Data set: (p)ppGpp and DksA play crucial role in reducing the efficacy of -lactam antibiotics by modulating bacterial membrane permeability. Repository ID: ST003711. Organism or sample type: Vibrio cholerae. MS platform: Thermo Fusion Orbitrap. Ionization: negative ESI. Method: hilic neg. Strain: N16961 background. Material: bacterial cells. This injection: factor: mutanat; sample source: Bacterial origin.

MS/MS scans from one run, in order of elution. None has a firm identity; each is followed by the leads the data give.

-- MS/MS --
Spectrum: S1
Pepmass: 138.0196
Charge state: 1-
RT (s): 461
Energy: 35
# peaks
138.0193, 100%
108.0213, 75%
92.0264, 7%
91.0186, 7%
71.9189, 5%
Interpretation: Likely formula C6H5NO3 ([M-H]-, ion C6H4NO3-).

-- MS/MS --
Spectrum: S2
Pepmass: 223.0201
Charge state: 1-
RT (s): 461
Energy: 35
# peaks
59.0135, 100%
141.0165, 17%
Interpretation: Likely salt cluster ion: C6H9O6Na2-.

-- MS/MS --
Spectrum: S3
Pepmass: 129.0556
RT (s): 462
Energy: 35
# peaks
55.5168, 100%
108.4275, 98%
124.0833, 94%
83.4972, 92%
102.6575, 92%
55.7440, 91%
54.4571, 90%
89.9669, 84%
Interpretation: Ion formula probably C6H9O3-. A better scan would help confirm this. Much of the strong signal is not assigned to this ion.

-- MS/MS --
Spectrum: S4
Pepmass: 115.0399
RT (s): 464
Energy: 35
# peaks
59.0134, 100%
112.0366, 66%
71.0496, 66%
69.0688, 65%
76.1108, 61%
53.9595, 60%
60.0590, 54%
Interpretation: Ion formula probably C5H7O3-. Much of the strong signal is not assigned to this ion. The spectrum may be mixed.

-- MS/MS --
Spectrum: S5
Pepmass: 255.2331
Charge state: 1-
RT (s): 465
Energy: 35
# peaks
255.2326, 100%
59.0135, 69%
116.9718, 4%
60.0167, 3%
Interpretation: The ion is C16H31O2-. A better scan would help confirm this.
Fragment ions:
59.0135 = C2H3O2- (loss of C14H28)
255.2326 = C16H31O2- (precursor)
Structure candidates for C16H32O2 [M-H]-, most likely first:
tetradecan-2-yl acetate, CCCCCCCCCCCCC(C)OC(C)=O (0.08)
tetradecan-6-yl acetate, CCCCCCCCC(CCCCC)OC(C)=O (0.06)
tetradecan-7-yl acetate, CCCCCCCC(CCCCCC)OC(C)=O (0.06)
something else (0.80)

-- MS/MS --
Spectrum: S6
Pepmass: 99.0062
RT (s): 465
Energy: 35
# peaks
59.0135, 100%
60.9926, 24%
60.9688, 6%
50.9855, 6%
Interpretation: Likely salt cluster ion: C2H4O3Na-. A better scan would help confirm this.

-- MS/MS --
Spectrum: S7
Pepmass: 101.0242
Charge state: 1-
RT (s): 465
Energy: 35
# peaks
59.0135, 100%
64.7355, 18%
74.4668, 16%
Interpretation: The ion is C4H5O3-. A better scan would help confirm this.
Fragment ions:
59.0135 = C2H3O2- (loss of C2H2O)

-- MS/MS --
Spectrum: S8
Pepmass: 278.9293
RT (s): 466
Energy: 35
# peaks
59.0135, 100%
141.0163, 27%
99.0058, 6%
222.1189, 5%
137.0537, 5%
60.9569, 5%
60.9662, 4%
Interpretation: Likely salt cluster ion: C4H6O8ClNaK-.

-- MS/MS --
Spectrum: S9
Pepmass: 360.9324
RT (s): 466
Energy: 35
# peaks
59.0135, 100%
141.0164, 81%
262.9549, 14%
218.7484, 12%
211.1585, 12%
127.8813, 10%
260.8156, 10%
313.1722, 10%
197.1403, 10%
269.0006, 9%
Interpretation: Mass differences fit H3PO4 to 262.9549.

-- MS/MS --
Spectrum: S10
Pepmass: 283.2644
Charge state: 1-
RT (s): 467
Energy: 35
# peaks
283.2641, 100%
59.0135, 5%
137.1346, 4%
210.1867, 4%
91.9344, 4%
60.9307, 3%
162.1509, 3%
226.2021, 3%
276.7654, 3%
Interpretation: The ion is C18H35O2-.

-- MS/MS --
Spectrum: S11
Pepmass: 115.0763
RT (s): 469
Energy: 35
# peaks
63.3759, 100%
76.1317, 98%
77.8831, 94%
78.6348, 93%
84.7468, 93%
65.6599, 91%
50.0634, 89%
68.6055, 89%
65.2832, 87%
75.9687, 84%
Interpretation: Ion formula probably C6H11O2-. A better scan would help confirm this. Much of the strong signal is not assigned to this ion. The spectrum may be mixed.

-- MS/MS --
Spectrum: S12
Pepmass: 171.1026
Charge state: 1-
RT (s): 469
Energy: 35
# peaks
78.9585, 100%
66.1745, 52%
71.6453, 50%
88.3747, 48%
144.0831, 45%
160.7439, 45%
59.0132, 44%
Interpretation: Ion formula probably C9H15O3-. Much of the strong signal is not assigned to this ion.

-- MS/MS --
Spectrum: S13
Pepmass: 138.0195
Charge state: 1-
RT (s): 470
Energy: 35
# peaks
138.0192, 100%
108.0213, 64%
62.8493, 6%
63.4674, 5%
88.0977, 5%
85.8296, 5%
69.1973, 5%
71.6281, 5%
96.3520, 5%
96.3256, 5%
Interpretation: The ion is C6H4NO3-. A better scan would help confirm this.

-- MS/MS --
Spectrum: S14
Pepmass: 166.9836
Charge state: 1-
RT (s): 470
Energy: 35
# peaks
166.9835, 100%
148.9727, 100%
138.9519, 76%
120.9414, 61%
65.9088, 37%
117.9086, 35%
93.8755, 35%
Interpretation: Reads as inorganic or metal-containing ion. A better scan would help confirm this.

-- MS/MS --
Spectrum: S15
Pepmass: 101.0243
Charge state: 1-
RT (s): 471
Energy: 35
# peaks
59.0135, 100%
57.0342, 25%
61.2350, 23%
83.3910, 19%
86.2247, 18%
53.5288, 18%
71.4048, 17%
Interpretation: The ion is C4H5O3-.
Fragment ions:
57.0342 = C3H5O- (loss of CO2)
59.0135 = C2H3O2- (loss of C2H2O)

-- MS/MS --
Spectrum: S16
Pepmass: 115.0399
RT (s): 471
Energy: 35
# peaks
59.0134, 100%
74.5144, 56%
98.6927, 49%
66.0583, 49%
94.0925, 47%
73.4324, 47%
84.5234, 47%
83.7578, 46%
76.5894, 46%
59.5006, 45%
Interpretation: Likely formula C5H8O3 ([M-H]-, ion C5H7O3-). Much of the strong signal is not assigned to this ion. The spectrum may be mixed.

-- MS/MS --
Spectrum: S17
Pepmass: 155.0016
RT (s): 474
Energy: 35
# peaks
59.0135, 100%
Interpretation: Ion formula probably C3H7O5S-. This spectrum alone may not be enough to confirm it.
Fragment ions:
59.0135 = C2H3O2- (loss of CH4O3S)
Structure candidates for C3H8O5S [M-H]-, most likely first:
LLQ, O=S(=O)(O)CC(O)CO (0.45)
2,2-dihydroxypropane-1-sulfonic acid, CC(O)(O)CS(=O)(=O)O (0.03)
something else (0.52)

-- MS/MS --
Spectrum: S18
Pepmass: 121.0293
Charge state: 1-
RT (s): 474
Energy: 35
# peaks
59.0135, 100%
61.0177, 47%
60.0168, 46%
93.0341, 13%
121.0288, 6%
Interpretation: Likely formula C7H6O2 ([M-H]-, ion C7H5O2-).

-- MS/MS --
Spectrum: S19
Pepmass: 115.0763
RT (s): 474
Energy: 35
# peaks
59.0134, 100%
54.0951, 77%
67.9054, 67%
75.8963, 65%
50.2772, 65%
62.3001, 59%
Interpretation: Ion formula probably C6H11O2-. Much of the strong signal is not assigned to this ion. The spectrum may be mixed.

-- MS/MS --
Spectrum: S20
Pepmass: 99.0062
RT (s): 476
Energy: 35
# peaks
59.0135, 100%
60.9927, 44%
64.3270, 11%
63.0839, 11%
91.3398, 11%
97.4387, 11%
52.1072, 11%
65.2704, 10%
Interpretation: Likely salt cluster ion: C2H4O3Na-. A better scan would help confirm this.

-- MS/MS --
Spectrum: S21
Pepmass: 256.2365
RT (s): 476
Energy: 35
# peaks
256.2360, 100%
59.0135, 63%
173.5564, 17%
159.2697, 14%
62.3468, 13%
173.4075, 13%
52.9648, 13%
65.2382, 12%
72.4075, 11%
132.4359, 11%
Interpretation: The ion is C16H31O2-. The selected precursor is its M+1 isotope peak.

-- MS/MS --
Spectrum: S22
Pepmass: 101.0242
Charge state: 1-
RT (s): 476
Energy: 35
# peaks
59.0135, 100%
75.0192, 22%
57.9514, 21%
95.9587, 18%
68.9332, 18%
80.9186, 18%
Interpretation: Ion formula probably C4H5O3-.
Fragment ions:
59.0135 = C2H3O2- (loss of C2H2O)

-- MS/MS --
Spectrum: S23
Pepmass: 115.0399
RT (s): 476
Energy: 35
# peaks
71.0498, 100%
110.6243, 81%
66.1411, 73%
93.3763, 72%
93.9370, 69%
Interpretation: The ion is C5H7O3-. A better scan would help confirm this. Much of the strong signal is not assigned to this ion. The spectrum may be mixed.

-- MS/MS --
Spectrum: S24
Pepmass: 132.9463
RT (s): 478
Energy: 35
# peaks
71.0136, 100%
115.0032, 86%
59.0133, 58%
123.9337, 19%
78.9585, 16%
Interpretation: Unknown. The spectrum may be mixed.

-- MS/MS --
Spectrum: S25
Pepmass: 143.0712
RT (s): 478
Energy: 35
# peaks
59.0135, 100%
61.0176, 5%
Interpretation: Likely formula C7H12O3 ([M-H]-, ion C7H11O3-). The spectrum may be mixed.
Fragment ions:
59.0135 = C2H3O2- (loss of C5H8O)

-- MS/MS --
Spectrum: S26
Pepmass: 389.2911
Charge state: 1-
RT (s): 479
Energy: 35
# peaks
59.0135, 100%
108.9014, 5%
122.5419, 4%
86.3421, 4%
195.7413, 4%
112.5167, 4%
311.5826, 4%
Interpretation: The ion is C21H41O6-.
Fragment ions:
59.0135 = C2H3O2-

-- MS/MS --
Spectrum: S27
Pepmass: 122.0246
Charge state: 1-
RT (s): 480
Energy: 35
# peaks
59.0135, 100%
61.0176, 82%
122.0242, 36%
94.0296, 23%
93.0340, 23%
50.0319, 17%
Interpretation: Ion formula probably C6H4NO2-.

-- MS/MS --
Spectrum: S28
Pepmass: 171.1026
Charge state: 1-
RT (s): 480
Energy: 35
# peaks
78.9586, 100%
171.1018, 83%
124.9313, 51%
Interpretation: Ion formula probably C9H15O3-. A better scan would help confirm this. Much of the strong signal is not assigned to this ion. The spectrum may be mixed.

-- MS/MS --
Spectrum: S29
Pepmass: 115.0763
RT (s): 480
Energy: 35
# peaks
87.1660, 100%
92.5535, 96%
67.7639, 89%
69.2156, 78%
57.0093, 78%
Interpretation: The ion is C6H11O2-. A better scan would help confirm this. Much of the strong signal is not assigned to this ion. The spectrum may be mixed.

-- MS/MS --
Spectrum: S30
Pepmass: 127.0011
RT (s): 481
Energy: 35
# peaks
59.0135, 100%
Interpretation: Ion formula probably C3H4NaO4-. Another ion of the same compound would help confirm this.
Fragment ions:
59.0135 = C2H3O2- (loss of CHNaO2)

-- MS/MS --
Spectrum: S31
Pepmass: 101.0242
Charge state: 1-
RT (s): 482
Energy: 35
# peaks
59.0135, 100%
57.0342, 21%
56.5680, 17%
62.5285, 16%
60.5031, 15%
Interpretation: The ion is C4H5O3-.
Fragment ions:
57.0342 = C3H5O- (loss of CO2)
59.0135 = C2H3O2- (loss of C2H2O)

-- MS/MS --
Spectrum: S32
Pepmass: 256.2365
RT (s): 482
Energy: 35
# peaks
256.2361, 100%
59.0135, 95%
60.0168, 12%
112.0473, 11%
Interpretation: Likely formula C16H32O2 ([M-H]-, ion C16H31O2-). The selected precursor is its M+1 isotope peak.

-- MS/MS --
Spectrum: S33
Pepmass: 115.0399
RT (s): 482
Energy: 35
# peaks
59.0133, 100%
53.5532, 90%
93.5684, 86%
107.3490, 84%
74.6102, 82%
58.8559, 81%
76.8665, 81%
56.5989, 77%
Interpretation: The ion is C5H7O3-. A better scan would help confirm this. Much of the strong signal is not assigned to this ion. The spectrum may be mixed.

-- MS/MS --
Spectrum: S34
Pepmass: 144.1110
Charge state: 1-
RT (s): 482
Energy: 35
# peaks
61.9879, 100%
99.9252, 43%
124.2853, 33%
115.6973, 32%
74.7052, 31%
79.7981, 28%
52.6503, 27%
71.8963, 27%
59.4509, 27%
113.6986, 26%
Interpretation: Ion formula probably C8H15O2-. The selected precursor is its M+1 isotope peak.
